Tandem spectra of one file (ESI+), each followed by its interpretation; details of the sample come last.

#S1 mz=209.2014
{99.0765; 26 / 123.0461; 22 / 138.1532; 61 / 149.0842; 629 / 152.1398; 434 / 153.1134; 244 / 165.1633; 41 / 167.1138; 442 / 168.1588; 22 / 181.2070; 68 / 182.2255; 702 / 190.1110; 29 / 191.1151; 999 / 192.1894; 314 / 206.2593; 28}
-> Ion formula C13H25N2+; adduct and structure open. This scan alone may not settle the call. RT = 1028 s

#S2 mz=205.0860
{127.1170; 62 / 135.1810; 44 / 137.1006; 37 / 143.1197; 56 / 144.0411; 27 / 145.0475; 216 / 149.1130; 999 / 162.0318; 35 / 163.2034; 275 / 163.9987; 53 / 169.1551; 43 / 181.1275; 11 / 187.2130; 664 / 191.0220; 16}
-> Tentative composition C12H13O3+. This scan alone may not settle the call. Much of the strong signal is not assigned to this ion. RT = 1030 s

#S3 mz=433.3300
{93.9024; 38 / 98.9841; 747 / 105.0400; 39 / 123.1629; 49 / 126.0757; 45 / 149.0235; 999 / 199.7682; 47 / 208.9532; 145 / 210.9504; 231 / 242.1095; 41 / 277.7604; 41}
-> Tentative composition C27H45O4+. RT = 1030 s

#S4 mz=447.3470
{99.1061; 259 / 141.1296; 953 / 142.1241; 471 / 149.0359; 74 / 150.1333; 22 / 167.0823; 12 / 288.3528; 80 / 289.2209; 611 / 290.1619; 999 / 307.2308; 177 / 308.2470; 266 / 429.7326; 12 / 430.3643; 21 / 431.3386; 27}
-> Tentative composition C28H47O4+. This scan alone may not settle the call. Much of the strong signal is not assigned to this ion. RT = 1033 s

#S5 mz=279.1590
{130.9644; 19 / 133.0851; 17 / 137.0970; 27 / 149.0236; 999 [C8H5O3+] / 186.9927; 21 / 279.1575; 182 [C16H23O4+ precursor]}
-> Likely formula C16H22O4 ([M+H]+, ion C16H23O4+). RT = 1034 s.
Chance of each structure for C16H22O4 [M+H]+: Dibutyl phthalate, CCCCOC(=O)c1ccccc1C(=O)OCCCC 0.30 | Diisobutyl phthalate, CC(C)COC(=O)c1ccccc1C(=O)OCC(C)C 0.07 | Octyl hydrogen phthalate, CCCCCCCCOC(=O)c1ccccc1C(=O)O 0.06 | none of these 0.57

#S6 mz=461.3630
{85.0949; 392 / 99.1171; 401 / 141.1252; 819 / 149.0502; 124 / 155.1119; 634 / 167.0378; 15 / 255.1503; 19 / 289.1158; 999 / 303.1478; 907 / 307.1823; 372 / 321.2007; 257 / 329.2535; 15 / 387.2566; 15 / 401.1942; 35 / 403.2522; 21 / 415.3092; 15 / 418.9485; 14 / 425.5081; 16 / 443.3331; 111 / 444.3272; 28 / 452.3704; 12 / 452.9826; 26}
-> Tentative composition C29H49O4+. This scan alone may not settle the call. Much of the strong signal is not assigned to this ion. RT = 1038 s

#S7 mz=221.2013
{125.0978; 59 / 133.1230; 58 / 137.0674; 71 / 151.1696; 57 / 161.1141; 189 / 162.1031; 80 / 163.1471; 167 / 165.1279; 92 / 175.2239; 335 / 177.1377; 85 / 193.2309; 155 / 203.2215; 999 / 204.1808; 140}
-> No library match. No formula scored well. RT = 1041 s

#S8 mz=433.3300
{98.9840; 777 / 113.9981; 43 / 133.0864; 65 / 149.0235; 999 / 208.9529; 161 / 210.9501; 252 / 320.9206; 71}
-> Tentative composition C27H45O4+. RT = 1043 s

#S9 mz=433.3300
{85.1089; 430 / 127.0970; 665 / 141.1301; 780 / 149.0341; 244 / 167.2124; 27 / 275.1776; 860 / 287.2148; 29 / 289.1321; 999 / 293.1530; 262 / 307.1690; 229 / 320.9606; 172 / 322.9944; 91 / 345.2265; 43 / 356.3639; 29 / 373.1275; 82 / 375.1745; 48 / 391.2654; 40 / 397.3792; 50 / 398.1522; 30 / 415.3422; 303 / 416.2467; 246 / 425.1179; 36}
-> Tentative composition C27H45O4+. This scan alone may not settle the call. Much of the strong signal is not assigned to this ion. RT = 1044 s

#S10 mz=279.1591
{121.1009; 28 / 149.0235; 999 [C8H5O3+] / 163.1136; 21 / 180.0881; 22 / 217.8116; 19 / 221.1184; 25 / 279.1578; 156 [C16H23O4+ precursor]}
-> [M+H]+ of C16H22O4; a weak lead is Dibutyl phthalate, CCCCOC(=O)c1ccccc1C(=O)OCCCC or something close to it. RT = 1047 s.
Chance of each structure for C16H22O4 [M+H]+: Dibutyl phthalate, CCCCOC(=O)c1ccccc1C(=O)OCCCC 0.52 | Diisobutyl phthalate, CC(C)COC(=O)c1ccccc1C(=O)OCC(C)C 0.05 | Octyl hydrogen phthalate, CCCCCCCCOC(=O)c1ccccc1C(=O)O 0.04 | none of these 0.39

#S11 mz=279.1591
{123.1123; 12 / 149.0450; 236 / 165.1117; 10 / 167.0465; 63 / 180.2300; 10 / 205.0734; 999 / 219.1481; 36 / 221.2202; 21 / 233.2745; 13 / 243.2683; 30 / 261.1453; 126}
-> Tentative composition C16H23O4+. This scan alone may not settle the call. Much of the strong signal is not assigned to this ion. RT = 1047 s

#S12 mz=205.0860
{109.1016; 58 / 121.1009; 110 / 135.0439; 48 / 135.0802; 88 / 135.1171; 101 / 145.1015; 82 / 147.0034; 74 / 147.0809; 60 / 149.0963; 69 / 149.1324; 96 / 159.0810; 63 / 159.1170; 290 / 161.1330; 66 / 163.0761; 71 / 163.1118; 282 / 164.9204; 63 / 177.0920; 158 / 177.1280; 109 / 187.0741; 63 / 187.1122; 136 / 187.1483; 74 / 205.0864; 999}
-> Tentative composition C12H13O3+. This scan alone may not settle the call. RT = 1053 s

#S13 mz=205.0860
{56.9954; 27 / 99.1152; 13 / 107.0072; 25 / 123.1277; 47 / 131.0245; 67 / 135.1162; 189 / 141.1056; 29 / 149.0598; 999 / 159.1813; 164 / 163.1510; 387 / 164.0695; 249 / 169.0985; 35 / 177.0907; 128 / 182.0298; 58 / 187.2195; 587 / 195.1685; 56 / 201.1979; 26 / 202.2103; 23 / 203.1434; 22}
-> Tentative composition C12H13O3+. RT = 1054 s

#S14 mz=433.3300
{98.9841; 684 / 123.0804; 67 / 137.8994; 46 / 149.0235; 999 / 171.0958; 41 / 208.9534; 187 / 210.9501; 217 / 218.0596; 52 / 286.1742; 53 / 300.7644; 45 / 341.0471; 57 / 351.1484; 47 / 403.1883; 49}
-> Tentative composition C27H45O4+. RT = 1054 s

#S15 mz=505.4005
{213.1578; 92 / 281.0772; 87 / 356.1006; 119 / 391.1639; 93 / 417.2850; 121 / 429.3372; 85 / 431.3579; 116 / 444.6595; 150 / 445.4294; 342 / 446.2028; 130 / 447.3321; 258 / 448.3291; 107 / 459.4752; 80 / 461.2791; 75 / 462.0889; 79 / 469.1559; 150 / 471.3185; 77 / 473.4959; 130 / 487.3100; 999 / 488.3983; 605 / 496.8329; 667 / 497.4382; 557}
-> Tentative composition C30H53N2O4+. This scan alone may not settle the call. RT = 1060 s

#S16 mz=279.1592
{95.0850; 19 / 111.0444; 22 / 123.1172; 23 / 149.0236; 999 [C8H5O3+] / 210.9347; 25 / 233.1537; 27 / 252.2584; 20 / 253.3186; 23 / 279.1572; 141 [C16H23O4+ precursor]}
-> [M+H]+ of C16H22O4; a weak lead is Dibutyl phthalate, CCCCOC(=O)c1ccccc1C(=O)OCCCC or something close to it. Likely class: Benzene and substituted derivatives. RT = 1060 s.
Chance of each structure for C16H22O4 [M+H]+: Dibutyl phthalate, CCCCOC(=O)c1ccccc1C(=O)OCCCC 0.52 | Diisobutyl phthalate, CC(C)COC(=O)c1ccccc1C(=O)OCC(C)C 0.07 | MEHP, CCCCC(CC)COC(=O)c1ccccc1C(=O)O 0.05 | none of these 0.36

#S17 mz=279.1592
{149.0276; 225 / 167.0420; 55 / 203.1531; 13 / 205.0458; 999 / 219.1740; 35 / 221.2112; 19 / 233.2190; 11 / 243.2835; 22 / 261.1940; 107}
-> Tentative composition C16H23O4+. Much of the strong signal is not assigned to this ion. RT = 1061 s

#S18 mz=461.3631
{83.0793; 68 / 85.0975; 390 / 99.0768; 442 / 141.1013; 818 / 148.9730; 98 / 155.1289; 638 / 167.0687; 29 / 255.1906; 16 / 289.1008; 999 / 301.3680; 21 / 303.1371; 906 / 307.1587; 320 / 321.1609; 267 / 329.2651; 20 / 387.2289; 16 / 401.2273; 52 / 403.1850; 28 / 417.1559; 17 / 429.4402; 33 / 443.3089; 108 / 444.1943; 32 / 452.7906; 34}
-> Ion formula C29H49O4+; adduct and structure open. This scan alone may not settle the call. Much of the strong signal is not assigned to this ion. RT = 1063 s

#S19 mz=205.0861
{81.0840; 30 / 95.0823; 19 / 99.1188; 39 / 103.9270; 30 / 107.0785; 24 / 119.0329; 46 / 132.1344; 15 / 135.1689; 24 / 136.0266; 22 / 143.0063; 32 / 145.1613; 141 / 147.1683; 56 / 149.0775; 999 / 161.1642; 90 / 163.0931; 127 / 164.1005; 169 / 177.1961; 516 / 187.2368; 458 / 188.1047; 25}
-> Tentative composition C12H13O3+. This scan alone may not settle the call. Much of the strong signal is not assigned to this ion. RT = 1066 s

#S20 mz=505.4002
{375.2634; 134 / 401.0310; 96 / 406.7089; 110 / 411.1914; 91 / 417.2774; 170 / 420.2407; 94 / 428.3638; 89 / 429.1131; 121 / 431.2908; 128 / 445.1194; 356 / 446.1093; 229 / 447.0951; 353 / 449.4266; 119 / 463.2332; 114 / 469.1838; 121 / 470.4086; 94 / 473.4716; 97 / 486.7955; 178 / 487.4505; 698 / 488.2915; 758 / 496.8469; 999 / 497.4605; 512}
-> Tentative composition C30H53N2O4+. This scan alone may not settle the call. Much of the strong signal is not assigned to this ion. RT = 1069 s

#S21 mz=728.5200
{146.9821; 999 [C2H5NaO4P+] / 211.2061; 10 / 239.2375; 14 / 413.2076; 28 / 441.2385; 39 / 450.2983; 12 / 472.2803; 10 / 478.3302; 13 / 500.3125; 13 / 523.4730; 576 [C33H63O4+] / 524.4764; 28 / 543.4963; 17 / 544.4987; 37 / 545.4544; 951 [C33H62NaO4+] / 546.4562; 46 / 668.4890; 39 / 669.4457; 717 [C35H67NaO8P+] / 670.4536; 40 / 728.5176; 484 [C38H76NNaO8P+ precursor]}
-> Likely formula C38H76NO8P ([M+Na]+, ion C38H76NNaO8P+). Likely class: Glycerophospholipids. RT = 1078 s

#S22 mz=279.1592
{109.0994; 21 / 137.0964; 39 / 149.0236; 999 [C8H5O3+] / 151.0778; 19 / 180.1725; 20 / 261.2166; 22 / 279.1569; 64 [C16H23O4+ precursor]}
-> [M+H]+ of C16H22O4; a weak lead is Dibutyl phthalate, CCCCOC(=O)c1ccccc1C(=O)OCCCC or something close to it. Likely class: Benzene and substituted derivatives. RT = 1084 s.
Chance of each structure for C16H22O4 [M+H]+: Dibutyl phthalate, CCCCOC(=O)c1ccccc1C(=O)OCCCC 0.52 | Diisobutyl phthalate, CC(C)COC(=O)c1ccccc1C(=O)OCC(C)C 0.07 | MEHP, CCCCC(CC)COC(=O)c1ccccc1C(=O)O 0.05 | none of these 0.36

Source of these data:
Acquired on: LTQ Velos ETD
Method: LC-MS/MS lipidomics, positive mode
Run type: pooled QC
Dataset: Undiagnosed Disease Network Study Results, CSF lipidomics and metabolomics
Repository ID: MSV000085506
